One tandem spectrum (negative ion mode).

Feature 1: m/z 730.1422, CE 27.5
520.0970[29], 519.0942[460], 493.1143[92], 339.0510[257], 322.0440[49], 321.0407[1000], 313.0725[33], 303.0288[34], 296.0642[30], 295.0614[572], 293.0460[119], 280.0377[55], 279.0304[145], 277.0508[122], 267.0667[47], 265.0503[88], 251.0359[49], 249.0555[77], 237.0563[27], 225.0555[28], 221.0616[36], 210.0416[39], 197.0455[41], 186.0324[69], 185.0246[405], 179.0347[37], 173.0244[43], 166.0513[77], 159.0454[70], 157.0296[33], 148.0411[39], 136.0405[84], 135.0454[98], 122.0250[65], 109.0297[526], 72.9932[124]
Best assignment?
Low-mass fragments fit 109.0297 C6H5O2-, 72.9932 C2HO3-. Ranked ion formulas (unconfirmed): C36H28NO16- 0.11.
